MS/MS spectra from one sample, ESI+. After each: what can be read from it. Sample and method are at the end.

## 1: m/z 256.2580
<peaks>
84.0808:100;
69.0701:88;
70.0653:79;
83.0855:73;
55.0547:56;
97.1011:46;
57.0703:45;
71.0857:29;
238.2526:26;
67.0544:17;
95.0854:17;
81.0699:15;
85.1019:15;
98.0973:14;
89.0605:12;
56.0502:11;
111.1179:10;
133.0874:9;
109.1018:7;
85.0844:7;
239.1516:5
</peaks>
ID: Small ions: 56.0502 C3H6N+, 55.0547 C4H7+. It comes off at 5.8 min.

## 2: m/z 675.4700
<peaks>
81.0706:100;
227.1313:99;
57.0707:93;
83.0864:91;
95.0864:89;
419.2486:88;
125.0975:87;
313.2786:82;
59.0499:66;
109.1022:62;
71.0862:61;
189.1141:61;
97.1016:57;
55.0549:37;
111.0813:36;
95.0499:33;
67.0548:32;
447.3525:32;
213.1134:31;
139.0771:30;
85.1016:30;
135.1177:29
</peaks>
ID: Small ions: 135.1177 C10H15+, 111.0813 C7H11O+, 109.1022 C8H13+, 97.1016 C7H13+, 95.0864 C7H11+, 95.0499 C6H7O+, 85.1016 C6H13+, 83.0864 C6H11+, 81.0706 C6H9+, 71.0862 C5H11+, 67.0548 C5H7+, 59.0499 C3H7O+, 57.0707 C4H9+, 55.0549 C4H7+. It comes off at 5.8 min.

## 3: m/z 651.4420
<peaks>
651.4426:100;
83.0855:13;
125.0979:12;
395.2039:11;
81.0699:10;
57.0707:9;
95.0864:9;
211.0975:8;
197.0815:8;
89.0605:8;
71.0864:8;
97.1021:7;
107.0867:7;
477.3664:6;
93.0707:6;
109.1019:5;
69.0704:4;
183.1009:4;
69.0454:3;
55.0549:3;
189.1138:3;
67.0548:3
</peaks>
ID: Best ion formula, uncertain: C35H64NaO9+. It comes off at 5.8 min.
Peaks: 55.0549: C4H7+; 57.0707: C4H9+; 67.0548: C5H7+; 69.0704: C5H9+; 71.0864: C5H11+; 81.0699: C6H9+; 83.0855: C6H11+; 93.0707: C7H9+; 95.0864: C7H11+; 97.1021: C7H13+; 109.1019: C8H13+; 183.1009: C10H15O3+; 197.0815: C10H13O4+; 211.0975: C11H15O4+; 395.2039: C19H32NaO7+; 651.4426: C35H64NaO9+ (precursor)

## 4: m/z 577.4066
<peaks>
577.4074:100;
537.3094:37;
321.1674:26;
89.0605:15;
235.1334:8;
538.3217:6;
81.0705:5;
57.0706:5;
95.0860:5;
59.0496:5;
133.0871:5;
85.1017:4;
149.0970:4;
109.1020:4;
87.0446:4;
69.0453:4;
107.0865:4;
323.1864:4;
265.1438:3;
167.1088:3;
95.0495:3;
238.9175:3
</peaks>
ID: Likely formula C32H58O7 ([M+Na]+, ion C32H58NaO7+). A better scan would help confirm this. Confidence 0.80. It comes off at 5.8 min.
Peaks: 57.0706: C4H9+; 59.0496: C3H7O+; 81.0705: C6H9+; 85.1017: C6H13+; 87.0446: C4H7O2+; 95.0495: C6H7O+; 95.0860: C7H11+; 107.0865: C8H11+; 109.1020: C8H13+; 149.0970: C10H13O+; 235.1334: C14H19O3+; 265.1438: C15H21O4+; 321.1674: C16H26NaO5+; 323.1864: C18H27O5+; 577.4074: C32H58NaO7+ (precursor)

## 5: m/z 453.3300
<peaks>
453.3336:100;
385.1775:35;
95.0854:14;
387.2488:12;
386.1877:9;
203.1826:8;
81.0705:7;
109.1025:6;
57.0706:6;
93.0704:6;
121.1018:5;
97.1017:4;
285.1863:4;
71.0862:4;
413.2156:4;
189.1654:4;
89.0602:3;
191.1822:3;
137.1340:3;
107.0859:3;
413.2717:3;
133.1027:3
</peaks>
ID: Small ions: 107.0859 C8H11+, 97.1017 C7H13+, 95.0854 C7H11+, 93.0704 C7H9+, 89.0602 C4H9O2+, 81.0705 C6H9+, 71.0862 C5H11+, 57.0706 C4H9+. It comes off at 5.8 min.

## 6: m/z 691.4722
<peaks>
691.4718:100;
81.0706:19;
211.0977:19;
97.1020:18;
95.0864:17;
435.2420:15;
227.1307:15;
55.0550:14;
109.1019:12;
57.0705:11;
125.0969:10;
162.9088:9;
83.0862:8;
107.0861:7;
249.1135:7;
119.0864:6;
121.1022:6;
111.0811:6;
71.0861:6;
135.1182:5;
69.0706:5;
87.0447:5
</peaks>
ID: Best ion formula, uncertain: C38H68NaO9+. It comes off at 5.8 min.
Peaks: 55.0550: C4H7+; 57.0705: C4H9+; 69.0706: C5H9+; 71.0861: C5H11+; 81.0706: C6H9+; 83.0862: C6H11+; 87.0447: C4H7O2+; 95.0864: C7H11+; 97.1020: C7H13+; 107.0861: C8H11+; 109.1019: C8H13+; 111.0811: C7H11O+; 119.0864: C9H11+; 211.0977: C11H15O4+; 249.1135: C14H17O4+; 691.4718: C38H68NaO9+ (precursor)

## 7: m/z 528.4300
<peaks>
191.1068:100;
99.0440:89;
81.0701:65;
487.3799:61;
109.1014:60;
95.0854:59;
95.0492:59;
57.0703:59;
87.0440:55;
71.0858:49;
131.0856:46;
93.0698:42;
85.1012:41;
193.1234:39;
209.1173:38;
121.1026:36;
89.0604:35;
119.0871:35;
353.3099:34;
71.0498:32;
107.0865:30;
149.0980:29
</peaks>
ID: Best ion formula, uncertain: C30H58NO6+. Confidence 0.59. It comes off at 5.8 min.
Peaks: 57.0703: C4H9+; 71.0498: C4H7O+; 71.0858: C5H11+; 81.0701: C6H9+; 85.1012: C6H13+; 87.0440: C4H7O2+; 93.0698: C7H9+; 95.0492: C6H7O+; 95.0854: C7H11+; 99.0440: C5H7O2+; 107.0865: C8H11+; 109.1014: C8H13+; 131.0856: C10H11+; 191.1068: C12H15O2+; 193.1234: C12H17O2+; 209.1173: C12H17O3+

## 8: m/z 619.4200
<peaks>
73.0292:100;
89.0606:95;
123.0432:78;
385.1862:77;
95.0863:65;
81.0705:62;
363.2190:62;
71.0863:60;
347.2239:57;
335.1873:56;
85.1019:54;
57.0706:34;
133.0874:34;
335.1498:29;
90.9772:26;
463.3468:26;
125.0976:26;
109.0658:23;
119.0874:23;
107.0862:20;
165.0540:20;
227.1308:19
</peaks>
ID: Best ion formula, uncertain: C36H59O8+. Confidence 0.60. It comes off at 5.8 min.
Peaks: 57.0706: C4H9+; 71.0863: C5H11+; 73.0292: C3H5O2+; 81.0705: C6H9+; 85.1019: C6H13+; 95.0863: C7H11+; 107.0862: C8H11+; 109.0658: C7H9O+; 123.0432: C7H7O2+; 165.0540: C9H9O3+; 335.1498: C18H23O6+; 335.1873: C19H27O5+; 347.2239: C21H31O4+; 363.2190: C21H31O5+; 385.1862: C19H29O8+

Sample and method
Sample origin: Homo sapiens
Mass spectrometer: Q Exactive
Preparation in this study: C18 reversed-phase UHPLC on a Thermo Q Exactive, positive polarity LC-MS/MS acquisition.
Material: feces
Method: C18 RP-UHPLC, positive mode, Q Exactive
Title: ONR HumanStudy
MassIVE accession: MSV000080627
